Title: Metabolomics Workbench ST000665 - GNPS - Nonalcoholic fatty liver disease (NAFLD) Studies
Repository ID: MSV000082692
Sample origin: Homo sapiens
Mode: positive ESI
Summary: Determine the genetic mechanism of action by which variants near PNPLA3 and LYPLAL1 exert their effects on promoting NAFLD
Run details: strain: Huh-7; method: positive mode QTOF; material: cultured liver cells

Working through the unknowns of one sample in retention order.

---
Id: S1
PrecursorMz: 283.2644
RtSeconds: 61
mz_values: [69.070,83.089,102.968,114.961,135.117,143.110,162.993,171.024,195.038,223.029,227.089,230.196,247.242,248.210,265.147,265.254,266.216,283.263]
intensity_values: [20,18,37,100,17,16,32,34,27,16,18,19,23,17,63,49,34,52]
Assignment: Tentative composition C18H35O2+. This scan alone may not settle the call. Much of the strong signal is not assigned to this ion.

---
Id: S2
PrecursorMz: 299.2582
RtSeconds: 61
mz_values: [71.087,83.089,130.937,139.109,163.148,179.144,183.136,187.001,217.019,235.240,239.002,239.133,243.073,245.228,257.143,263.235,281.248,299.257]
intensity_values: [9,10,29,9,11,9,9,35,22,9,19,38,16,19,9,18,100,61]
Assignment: Ion formula C18H35O3+; adduct and structure open.

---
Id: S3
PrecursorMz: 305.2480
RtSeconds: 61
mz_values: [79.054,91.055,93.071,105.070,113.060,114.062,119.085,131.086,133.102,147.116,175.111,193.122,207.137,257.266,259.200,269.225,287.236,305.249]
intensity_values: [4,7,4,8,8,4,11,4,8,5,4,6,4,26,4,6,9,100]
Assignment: Ion formula C20H33O2+; adduct and structure open. Confidence 1.00.
Peaks: 79.054 C6H7+ | 91.055 C7H7+ | 93.071 C7H9+ | 105.070 C8H9+ | 113.060 C6H9O2+ (loss of C14H24) | 119.085 C9H11+ (loss of C11H22O2) | 131.086 C10H11+ (loss of C10H22O2) | 133.102 C10H13+ (loss of C10H20O2) | 147.116 C11H15+ (loss of C9H18O2) | 175.111 C12H15O+ (loss of C8H18O) | 193.122 C12H17O2+ (loss of C8H16) | 207.137 C13H19O2+ (loss of C7H14) | 269.225 C20H29+ (loss of 2 H2O) | 287.236 C20H31O+ (loss of H2O) | 305.249 C20H33O2+ precursor

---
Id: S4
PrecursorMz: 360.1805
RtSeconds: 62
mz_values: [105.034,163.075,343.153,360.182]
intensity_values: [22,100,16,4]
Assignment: [M+NH4]+ of C20H22O5; a weak lead is Di(propylene glycol) dibenzoate, CC(COCC(C)OC(=O)c1ccccc1)OC(=O)c1ccccc1 or something close to it. Confidence 0.58.
Structure candidates for C20H22O5 [M+NH4]+, most likely first: Di(propylene glycol) dibenzoate, CC(COCC(C)OC(=O)c1ccccc1)OC(=O)c1ccccc1: 0.40 | 3-(3-benzoyloxypropoxy)propyl benzoate, O=C(OCCCOCCCOC(=O)c1ccccc1)c1ccccc1: 0.08 | 2-(2-benzoyloxypropoxy)propyl benzoate, CC(COC(=O)c1ccccc1)OCC(C)OC(=O)c1ccccc1: 0.04 | 2-(1-benzoyloxypropan-2-yloxy)propyl benzoate, CC(COC(=O)c1ccccc1)OC(C)COC(=O)c1ccccc1: 0.03 | other: 0.45
Peaks: 105.034 C7H5O+ | 163.075 C10H11O2+ (loss of C10H15NO3) | 343.153 C20H23O5+ (loss of NH3) | 360.182 C20H26NO5+ precursor

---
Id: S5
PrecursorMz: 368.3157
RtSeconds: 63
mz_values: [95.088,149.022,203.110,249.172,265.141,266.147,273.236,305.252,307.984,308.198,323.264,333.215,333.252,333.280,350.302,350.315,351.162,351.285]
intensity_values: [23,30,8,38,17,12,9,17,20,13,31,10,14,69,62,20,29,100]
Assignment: Tentative composition C22H42NO3+.

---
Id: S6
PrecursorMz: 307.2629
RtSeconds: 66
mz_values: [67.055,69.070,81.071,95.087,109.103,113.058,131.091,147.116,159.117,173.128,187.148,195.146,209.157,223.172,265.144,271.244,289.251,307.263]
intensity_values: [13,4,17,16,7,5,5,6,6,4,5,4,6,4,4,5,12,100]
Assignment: Ion formula C20H35O2+; adduct and structure open.

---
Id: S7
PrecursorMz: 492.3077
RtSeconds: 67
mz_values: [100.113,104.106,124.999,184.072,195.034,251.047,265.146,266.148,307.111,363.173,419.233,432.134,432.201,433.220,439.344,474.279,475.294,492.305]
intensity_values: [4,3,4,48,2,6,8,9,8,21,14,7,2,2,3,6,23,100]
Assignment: Fragments with one fitting formula: 104.106 C5H14NO+, 100.113 C6H14N+.

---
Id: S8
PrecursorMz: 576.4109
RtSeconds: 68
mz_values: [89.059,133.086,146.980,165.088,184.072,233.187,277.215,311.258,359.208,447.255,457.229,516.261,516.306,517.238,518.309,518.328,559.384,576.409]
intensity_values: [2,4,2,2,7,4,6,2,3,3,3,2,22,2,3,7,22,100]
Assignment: Precursor loses NH3 to 559.384. Fragments with one fitting formula: 89.059 C4H9O2+.

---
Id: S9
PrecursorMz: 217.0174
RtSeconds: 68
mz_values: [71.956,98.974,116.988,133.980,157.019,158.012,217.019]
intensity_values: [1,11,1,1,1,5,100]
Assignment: Probably not a sample metabolite as such: iron adduct ion, FeC10H11NO+. Confidence 0.55.

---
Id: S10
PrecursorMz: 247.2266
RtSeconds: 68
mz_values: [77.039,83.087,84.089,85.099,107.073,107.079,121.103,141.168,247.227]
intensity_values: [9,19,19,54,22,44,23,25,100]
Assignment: Tentative composition C14H31O3+. This scan alone may not settle the call.

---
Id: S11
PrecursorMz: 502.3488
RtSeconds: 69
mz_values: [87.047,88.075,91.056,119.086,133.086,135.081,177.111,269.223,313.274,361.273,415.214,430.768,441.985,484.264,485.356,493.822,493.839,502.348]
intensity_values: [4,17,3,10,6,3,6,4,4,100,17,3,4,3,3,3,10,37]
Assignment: Fragments with one fitting formula: 119.086 C9H11+, 88.075 C4H10NO+.

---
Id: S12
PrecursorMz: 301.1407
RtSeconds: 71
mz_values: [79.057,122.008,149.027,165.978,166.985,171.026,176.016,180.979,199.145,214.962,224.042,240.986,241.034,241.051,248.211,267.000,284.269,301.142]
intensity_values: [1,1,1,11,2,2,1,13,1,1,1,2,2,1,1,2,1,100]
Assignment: Tentative composition C16H22NaO4+.

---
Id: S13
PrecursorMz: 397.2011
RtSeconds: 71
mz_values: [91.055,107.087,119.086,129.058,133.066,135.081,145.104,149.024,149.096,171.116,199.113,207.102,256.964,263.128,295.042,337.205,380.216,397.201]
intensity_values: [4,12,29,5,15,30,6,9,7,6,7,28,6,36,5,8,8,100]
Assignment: Tentative composition C24H29O5+. Confidence 0.58.
Structure candidates for C24H30O6 [M+H-H2O]+, most likely first: Dimethyldibenzylidene sorbitol, Cc1ccc(C2OC3COC(c4ccc(C)c(C)c4)OC3C(C(O)CO)O2)cc1C: 0.10 | Cc1cc(C)cc(C2OC3COC(c4cc(C)cc(C)c4)OC3C(C(O)CO)O2)c1: 0.03 | other: 0.87
Peaks: 91.055 C7H7+ | 107.087 C8H11+ | 119.086 C9H11+ | 133.066 C9H9O+ | 135.081 C9H11O+ | 149.024 C8H5O3+ | 149.096 C10H13O+ | 171.116 C13H15+ | 199.113 C14H15O+ (loss of C10H14O4) | 207.102 C12H15O3+ (loss of C12H14O2) | 263.128 C15H19O4+ (loss of C9H10O) | 397.201 C24H29O5+ precursor

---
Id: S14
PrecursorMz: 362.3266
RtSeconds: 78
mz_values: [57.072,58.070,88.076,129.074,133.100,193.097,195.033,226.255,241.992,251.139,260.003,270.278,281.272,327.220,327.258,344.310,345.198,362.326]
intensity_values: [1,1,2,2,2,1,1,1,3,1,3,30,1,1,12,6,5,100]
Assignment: Tentative composition C20H44NO4+. This scan alone may not settle the call. Confidence 0.81.
Peaks: 88.076 C4H10NO+ | 270.278 C17H36NO+ (loss of C3H8O3) | 362.326 C20H44NO4+ precursor

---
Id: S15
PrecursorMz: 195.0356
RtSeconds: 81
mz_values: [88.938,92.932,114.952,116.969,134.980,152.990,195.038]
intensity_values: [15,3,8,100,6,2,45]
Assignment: Reads as inorganic or metal-containing ion. Confidence 0.80.

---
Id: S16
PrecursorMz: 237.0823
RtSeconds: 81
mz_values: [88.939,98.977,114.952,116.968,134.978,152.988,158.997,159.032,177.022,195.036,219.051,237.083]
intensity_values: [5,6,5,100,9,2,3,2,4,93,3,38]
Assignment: Probably not a sample metabolite as such: calcium adduct ion, CaC8H21O3S+. Confidence 0.93.

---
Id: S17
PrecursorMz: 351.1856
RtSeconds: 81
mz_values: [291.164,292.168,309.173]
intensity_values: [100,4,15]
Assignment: Reads as metal adduct ion. Confidence 0.52.

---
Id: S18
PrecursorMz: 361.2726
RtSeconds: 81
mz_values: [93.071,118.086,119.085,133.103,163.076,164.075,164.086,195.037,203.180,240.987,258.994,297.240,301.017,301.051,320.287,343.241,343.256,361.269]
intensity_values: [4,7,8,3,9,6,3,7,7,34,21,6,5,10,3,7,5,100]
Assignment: Fragments with one fitting formula: 119.085 C9H11+, 118.086 C5H12NO2+, 93.071 C7H9+.

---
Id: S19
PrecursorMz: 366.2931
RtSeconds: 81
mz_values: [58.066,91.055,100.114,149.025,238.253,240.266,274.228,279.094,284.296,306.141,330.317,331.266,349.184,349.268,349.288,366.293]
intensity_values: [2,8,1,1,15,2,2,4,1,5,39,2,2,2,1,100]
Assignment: Precursor loses HCl to 330.317. Fragments with one fitting formula: 91.055 C7H7+.

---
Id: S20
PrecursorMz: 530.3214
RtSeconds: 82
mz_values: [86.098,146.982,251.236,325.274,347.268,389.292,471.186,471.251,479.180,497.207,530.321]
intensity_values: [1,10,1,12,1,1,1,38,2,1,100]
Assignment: Ion C25H50NNaO7P+, likely [M+Na]+ of C25H50NO7P; structure open. Likely class: Glycerophospholipids. Confidence 0.96.
Peaks: 146.982 C2H5NaO4P+ | 471.251 C22H41NaO7P+ (loss of C3H9N) | 530.321 C25H50NNaO7P+ precursor

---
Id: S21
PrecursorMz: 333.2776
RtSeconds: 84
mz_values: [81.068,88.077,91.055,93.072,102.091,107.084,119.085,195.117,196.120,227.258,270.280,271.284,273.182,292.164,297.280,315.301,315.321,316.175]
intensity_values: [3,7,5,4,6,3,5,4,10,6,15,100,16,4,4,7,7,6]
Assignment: Fragments with one fitting formula: 119.085 C9H11+, 91.055 C7H7+, 88.077 C4H10NO+.

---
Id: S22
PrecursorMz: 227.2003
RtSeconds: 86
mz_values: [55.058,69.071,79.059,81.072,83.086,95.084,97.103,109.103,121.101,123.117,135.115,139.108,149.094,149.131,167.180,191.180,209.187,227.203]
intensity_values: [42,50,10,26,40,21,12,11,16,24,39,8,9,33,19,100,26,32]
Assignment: Ion formula C14H27O2+; adduct and structure open. This scan alone may not settle the call. Confidence 0.98.
Structure candidates for C14H26O2 [M+H]+, most likely first: delta-Tetradecalactone, CCCCCCCCCC1CCCC(=O)O1: 0.19 | other: 0.81
Peaks: 69.071 C5H9+ (loss of C9H18O2) | 83.086 C6H11+ (loss of C8H16O2) | 121.101 C9H13+ (loss of C5H14O2) | 123.117 C9H15+ (loss of C5H12O2) | 167.180 C12H23+ (loss of C2H4O2) | 191.180 C14H23+ (loss of 2 H2O) | 227.203 C14H27O2+ precursor

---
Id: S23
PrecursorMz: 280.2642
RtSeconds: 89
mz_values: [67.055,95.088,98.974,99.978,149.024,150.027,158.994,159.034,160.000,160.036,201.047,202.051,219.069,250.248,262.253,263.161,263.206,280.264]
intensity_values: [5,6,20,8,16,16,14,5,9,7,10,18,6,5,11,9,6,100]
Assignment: Precursor loses H2O to 262.253. Fragments with one fitting formula: 67.055 C5H7+.

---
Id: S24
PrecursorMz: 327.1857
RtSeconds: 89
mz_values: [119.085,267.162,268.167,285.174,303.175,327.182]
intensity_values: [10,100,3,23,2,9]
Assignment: Reads as metal adduct ion. Confidence 0.59.

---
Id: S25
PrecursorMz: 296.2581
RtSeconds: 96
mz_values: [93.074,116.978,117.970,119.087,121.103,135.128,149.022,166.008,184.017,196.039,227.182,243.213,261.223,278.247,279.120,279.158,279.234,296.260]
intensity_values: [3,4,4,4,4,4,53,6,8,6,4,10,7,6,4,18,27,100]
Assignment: Ion formula C18H34NO2+; adduct and structure open.
